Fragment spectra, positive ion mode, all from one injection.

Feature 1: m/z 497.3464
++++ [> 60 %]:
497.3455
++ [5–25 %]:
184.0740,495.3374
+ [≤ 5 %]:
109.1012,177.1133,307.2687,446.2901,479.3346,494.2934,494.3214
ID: Neutral losses: H2O to 479.3346. Low-mass fragments fit 109.1012 C8H13+. Elutes at 5.9 min.

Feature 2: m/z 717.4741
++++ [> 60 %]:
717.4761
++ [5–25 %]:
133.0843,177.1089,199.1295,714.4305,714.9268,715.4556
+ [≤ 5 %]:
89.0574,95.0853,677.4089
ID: Best ion formula, uncertain: C36H70NaO12+. This spectrum alone may not be enough to confirm it. Elutes at 6.0 min.

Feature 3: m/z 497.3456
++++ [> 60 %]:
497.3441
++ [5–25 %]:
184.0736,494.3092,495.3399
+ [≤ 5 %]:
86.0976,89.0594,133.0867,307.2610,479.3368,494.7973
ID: Low-mass fragments fit 89.0594 C4H9O2+. Commonly read as 89.0594 (polyethylene glycol unit), though other structures fit. Elutes at 5.9 min.

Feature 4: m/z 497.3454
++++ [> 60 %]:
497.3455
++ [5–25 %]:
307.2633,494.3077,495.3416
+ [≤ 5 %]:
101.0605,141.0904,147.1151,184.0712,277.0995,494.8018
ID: Not annotated. Elutes at 6.0 min.

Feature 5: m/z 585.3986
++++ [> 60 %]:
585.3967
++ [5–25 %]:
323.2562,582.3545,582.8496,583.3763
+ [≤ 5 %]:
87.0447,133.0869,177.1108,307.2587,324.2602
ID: Low-mass fragments fit 87.0447 C4H7O2+. Elutes at 6.0 min.

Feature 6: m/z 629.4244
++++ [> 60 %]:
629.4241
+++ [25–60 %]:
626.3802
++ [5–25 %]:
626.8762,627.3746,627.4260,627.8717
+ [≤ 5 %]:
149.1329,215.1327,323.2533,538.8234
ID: Low-mass fragments fit 149.1329 C11H17+. Elutes at 5.9 min.

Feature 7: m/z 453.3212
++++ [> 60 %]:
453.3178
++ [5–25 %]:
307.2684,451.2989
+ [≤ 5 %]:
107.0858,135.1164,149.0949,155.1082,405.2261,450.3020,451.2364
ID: Low-mass fragments fit 135.1164 C10H15+, 107.0858 C8H11+. Elutes at 5.9 min.

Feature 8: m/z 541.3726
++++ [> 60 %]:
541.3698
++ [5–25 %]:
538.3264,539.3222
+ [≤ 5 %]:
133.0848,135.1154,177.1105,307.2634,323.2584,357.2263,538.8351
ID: No confident match or formula. Elutes at 5.9 min.
